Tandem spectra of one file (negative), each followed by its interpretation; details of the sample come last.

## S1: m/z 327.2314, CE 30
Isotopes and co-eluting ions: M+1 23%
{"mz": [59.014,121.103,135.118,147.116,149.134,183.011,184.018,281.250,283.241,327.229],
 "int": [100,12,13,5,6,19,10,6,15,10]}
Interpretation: Tentatively the lipid FA 22:6 (C22H32O2, [M-H]-). Confidence 0.50. Retention 0.6 min.
Assigned peaks: 59.014 = C2H3O2-; 121.103 = C9H13-; 135.118 = C10H15-; 147.116 = C11H15-; 149.134 = C11H17-; 283.241 = C21H31-; 327.229 = precursor

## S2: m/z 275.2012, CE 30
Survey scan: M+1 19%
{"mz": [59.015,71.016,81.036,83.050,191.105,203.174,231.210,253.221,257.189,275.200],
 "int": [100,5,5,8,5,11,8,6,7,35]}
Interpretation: C18H27O2-; most likely C18H28O2 as [M-H]-. No structure assigned. A better scan would help confirm this. Confidence 0.92. Retention 0.6 min.
Assigned peaks: 59.015 = C2H3O2-; 81.036 = C5H5O-; 83.050 = C5H7O-; 231.210 = C17H27-; 257.189 = C18H25O-; 275.200 = precursor

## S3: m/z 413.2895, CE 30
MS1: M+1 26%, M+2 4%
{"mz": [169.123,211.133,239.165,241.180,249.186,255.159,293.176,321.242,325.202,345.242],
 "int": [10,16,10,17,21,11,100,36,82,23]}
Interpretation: Tentative composition C23H41O6-. Confidence 0.59. Retention 0.6 min.
Assigned peaks: 169.123 = C10H17O2-; 211.133 = C12H19O3-; 239.165 = C14H23O3-; 241.180 = C14H25O3-; 249.186 = C16H25O2-; 255.159 = C14H23O4-; 321.242 = C20H33O3-; 325.202 = C18H29O5-; 345.242 = C22H33O3-

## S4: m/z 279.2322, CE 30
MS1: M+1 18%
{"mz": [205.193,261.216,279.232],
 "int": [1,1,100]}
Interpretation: Composition C18H31O2-; not identified further. May be an in-source fragment. Retention 0.6 min.

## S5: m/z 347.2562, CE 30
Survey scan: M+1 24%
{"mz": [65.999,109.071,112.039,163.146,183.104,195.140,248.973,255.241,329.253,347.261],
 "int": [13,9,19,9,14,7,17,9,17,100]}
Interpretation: Tentative composition C22H35O3-. Retention 0.7 min.

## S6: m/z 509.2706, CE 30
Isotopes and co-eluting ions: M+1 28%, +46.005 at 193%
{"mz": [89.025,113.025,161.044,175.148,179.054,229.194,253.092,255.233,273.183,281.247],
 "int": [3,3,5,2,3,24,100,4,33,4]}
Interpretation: Probably MGMG 18:5, C27H42O9, as [M-H]-. Confidence 0.80. Retention 0.7 min.
Assigned peaks: 161.044 = C6H9O5-; 229.194 = C17H25-; 253.092 = C9H17O8-; 255.233 = C16H31O2-; 273.183 = C18H25O2-

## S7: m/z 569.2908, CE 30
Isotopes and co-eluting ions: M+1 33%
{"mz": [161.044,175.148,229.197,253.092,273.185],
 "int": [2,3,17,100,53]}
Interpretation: Tentatively the lipid MGMG 18:5 (C27H42O9, [M+CH3COO]-). Confidence 0.57. Retention 0.7 min.
Assigned peaks: 229.197 = C17H25-; 253.092 = C9H17O8-; 273.185 = C18H25O2-

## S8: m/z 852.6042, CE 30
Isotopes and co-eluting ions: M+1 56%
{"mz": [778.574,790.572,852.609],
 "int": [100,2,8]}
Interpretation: Probably PC O-38:6, C46H82NO7P, as [M+CH3COO]-. The selected precursor is its M+2 isotope peak. Confidence 0.77. Retention 0.7 min.

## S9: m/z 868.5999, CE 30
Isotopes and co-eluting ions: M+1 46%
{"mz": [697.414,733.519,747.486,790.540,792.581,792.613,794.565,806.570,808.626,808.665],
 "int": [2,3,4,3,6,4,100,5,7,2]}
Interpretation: Tentative composition C48H87NO10P-. Confidence 0.82. Retention 0.7 min.
Assigned peaks: 794.565 = C45H81NO8P-

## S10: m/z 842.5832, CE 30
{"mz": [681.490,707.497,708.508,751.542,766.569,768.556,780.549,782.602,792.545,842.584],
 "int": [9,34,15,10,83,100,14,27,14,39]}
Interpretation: Tentative composition C46H83NO10P-. The selected precursor is its M+2 isotope peak. Confidence 0.51. Retention 0.7 min.

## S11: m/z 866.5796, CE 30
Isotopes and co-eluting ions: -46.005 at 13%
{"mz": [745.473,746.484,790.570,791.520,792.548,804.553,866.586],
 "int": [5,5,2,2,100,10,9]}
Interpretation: Tentative composition C48H83NO10P-. The selected precursor is its M+2 isotope peak. Confidence 0.87. Retention 0.7 min.

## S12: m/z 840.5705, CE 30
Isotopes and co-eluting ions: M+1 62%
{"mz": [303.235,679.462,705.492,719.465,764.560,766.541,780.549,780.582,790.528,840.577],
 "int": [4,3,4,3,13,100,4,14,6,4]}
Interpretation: Probably PC 36:4, C44H80NO8P, as [M+CH3COO]-. Confidence 0.85. Retention 0.7 min.
Assigned peaks: 790.528 = C45H77NO8P-; 840.577 = precursor

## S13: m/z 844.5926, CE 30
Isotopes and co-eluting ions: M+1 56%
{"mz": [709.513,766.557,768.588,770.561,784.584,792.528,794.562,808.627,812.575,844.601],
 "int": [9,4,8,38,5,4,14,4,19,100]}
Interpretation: Tentative composition C46H87NO10P-. A better scan would help confirm this. Confidence 0.81. Retention 0.7 min.
Assigned peaks: 709.513 = C41H74O7P-; 766.557 = C40H81NO10P-; 768.588 = C44H83NO7P-; 770.561 = C43H81NO8P-; 784.584 = C44H83NO8P-; 794.562 = C45H81NO8P-; 812.575 = C45H83NO9P-; 844.601 = precursor

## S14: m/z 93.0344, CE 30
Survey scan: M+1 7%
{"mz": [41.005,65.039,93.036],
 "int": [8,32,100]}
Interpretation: C6H5O-; most likely C6H6O as [M-H]-. No structure assigned. Confidence 0.79. Retention 0.7 min.
Assigned peaks: 41.005 = C2HO-; 65.039 = C5H5-; 93.036 = precursor

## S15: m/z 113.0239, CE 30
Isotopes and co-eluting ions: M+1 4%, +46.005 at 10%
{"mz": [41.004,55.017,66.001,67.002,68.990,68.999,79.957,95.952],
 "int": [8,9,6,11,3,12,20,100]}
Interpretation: C5H5O3-; most likely C5H6O3 as [M-H]-. No structure assigned. Some main peaks are unassigned, so the spectrum may be mixed. Retention 0.7 min.

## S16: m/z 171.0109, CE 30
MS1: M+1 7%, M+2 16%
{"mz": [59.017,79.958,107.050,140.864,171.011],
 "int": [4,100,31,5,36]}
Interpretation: [M-H]- of C7H8O3S, probably p-Toluenesulfonic acid, Cc1ccc(S(=O)(=O)O)cc1. Class: Benzene and substituted derivatives. Confidence 0.87. Retention 0.7 min.
Candidates for C7H8O3S [M-H]-, with the chance of each: p-Toluenesulfonic acid, Cc1ccc(S(=O)(=O)O)cc1: 0.87; 2-Methylbenzenesulfonic acid, Cc1ccccc1S(=O)(=O)O: 0.05; none of these: 0.08
Assigned peaks: 107.050 = C7H7O-; 171.011 = precursor

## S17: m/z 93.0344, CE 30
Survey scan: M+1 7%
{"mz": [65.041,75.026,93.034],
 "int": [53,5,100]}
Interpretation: C6H5O-; most likely C6H6O as [M-H]-. No structure assigned. A better scan would help confirm this. Confidence 0.73. Retention 0.7 min.
Candidates for C6H6O [M-H]-, with the chance of each: OC12C3C4C1C3C42 (in silico): 0.10; 2,4-dimethylidenecyclobutan-1-one, C=C1CC(=C)C1=O: 0.08; none of these: 0.82
Assigned peaks: 65.041 = C5H5-; 93.034 = precursor

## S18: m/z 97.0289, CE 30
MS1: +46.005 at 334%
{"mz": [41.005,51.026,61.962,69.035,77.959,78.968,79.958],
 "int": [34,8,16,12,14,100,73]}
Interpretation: Tentative composition C5H5O2-. Some main peaks are unassigned, so the spectrum may be mixed. Retention 0.7 min.

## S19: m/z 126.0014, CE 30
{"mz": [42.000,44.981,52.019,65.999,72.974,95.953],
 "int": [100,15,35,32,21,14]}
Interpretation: Tentative composition C5H4NOS-. Confidence 0.61. The spectrum may be mixed. Retention 0.7 min.
Assigned peaks: 42.000 = CNO-; 44.981 = CHS-; 52.019 = C3H2N-; 65.999 = C3NO-; 72.974 = C2HOS-

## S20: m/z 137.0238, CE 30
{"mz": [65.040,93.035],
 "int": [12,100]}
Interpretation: C7H5O3-; most likely C7H6O3 as [M-H]-. No structure assigned. A better scan would help confirm this. Confidence 0.91. Retention 0.7 min.
Candidates for C7H6O3 [M-H]-, with the chance of each: Salicylic acid, O=C(O)c1ccccc1O: 0.30; 4-Hydroxybenzoic acid, O=C(O)c1ccc(O)cc1: 0.07; 3,4-Dihydroxybenzaldehyde, O=Cc1ccc(O)c(O)c1: 0.04; none of these: 0.59
Assigned peaks: 65.040 = C5H5-; 93.035 = C6H5O-

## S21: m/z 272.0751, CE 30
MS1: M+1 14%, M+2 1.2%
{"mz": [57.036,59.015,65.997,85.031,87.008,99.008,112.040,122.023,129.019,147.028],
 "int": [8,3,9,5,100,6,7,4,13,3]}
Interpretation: C11H14NO7-; most likely C11H15NO7 as [M-H]-. No structure assigned. Confidence 0.71. Retention 0.7 min.
Assigned peaks: 57.036 = C3H5O-; 65.997 = C3NO-; 85.031 = C4H5O2-; 87.008 = C3H3O3-; 99.008 = C4H3O3-; 112.040 = C5H6NO2-; 129.019 = C5H5O4-

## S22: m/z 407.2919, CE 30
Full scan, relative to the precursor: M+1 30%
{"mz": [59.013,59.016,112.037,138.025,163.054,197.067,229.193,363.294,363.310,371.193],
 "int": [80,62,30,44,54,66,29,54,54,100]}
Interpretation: Tentative composition C28H39O2-. A better scan would help confirm this. Some main peaks are unassigned, so the spectrum may be mixed. Retention 0.7 min.

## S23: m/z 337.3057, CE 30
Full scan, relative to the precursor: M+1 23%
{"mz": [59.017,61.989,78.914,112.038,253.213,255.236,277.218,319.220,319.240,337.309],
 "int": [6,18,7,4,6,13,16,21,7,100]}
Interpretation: Tentative composition C22H41O2-. A better scan would help confirm this. Retention 0.8 min.

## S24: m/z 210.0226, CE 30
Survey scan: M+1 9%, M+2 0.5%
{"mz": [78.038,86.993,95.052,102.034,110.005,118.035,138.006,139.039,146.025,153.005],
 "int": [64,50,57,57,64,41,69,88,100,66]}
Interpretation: Tentative composition C9H8NO3S-. Retention 0.8 min.

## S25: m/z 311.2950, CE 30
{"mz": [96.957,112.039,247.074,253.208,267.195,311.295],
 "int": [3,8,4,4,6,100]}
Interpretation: Tentative composition C20H39O2-. Retention 0.8 min.

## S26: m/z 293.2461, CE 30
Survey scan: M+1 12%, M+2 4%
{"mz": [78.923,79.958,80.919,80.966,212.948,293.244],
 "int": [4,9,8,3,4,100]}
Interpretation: Tentative composition C19H33O2-. A better scan would help confirm this. Retention 0.8 min.

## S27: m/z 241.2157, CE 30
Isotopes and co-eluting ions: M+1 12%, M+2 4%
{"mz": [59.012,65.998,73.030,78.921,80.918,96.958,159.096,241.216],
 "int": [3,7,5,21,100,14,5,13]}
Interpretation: Tentative composition C15H29O2-. Some main peaks are unassigned, so the spectrum may be mixed. Retention 0.8 min.

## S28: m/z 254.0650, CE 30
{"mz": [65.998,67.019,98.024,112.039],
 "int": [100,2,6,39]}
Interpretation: Tentative composition C9H11F3NO4-. This ion alone may not settle the call. Confidence 0.77. The spectrum may be mixed. Retention 0.8 min.

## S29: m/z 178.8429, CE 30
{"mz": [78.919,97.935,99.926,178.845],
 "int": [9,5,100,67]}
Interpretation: Likely inorganic or metal-containing ion. Confidence 0.80. Retention 0.8 min.

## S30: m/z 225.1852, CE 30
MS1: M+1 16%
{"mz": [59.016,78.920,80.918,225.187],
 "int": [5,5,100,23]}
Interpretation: Tentative composition C14H25O2-. A better scan would help confirm this. Some main peaks are unassigned, so the spectrum may be mixed. Retention 0.9 min.

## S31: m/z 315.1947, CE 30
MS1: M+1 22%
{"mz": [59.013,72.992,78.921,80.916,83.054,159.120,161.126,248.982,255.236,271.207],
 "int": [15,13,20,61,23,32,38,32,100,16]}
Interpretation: Tentative composition C20H27O3-. Some main peaks are unassigned, so the spectrum may be mixed. Retention 0.9 min.

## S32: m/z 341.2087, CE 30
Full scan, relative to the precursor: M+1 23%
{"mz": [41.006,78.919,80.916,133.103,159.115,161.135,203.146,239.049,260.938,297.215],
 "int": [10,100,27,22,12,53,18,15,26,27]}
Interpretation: Composition C22H29O3-; not identified further. A better scan would help confirm this. Retention 0.9 min.

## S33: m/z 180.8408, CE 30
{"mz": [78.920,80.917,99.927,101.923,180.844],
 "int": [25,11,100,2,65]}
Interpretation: Likely inorganic or metal-containing ion. Confidence 0.80. Retention 0.9 min.

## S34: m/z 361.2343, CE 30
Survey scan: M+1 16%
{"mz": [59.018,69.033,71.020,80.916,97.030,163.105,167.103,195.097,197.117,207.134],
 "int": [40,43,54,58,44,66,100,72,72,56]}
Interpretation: Composition C22H33O4-; not identified further. A better scan would help confirm this. Some main peaks are unassigned, so the spectrum may be mixed. Retention 0.9 min.

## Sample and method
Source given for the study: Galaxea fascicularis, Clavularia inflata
Instrument: ABI Sciex 6600 TripleTOF
Treatment: control (27 °C)
Time: 72 h
Material: whole coral holobiont
Method: HILIC, negative mode
Run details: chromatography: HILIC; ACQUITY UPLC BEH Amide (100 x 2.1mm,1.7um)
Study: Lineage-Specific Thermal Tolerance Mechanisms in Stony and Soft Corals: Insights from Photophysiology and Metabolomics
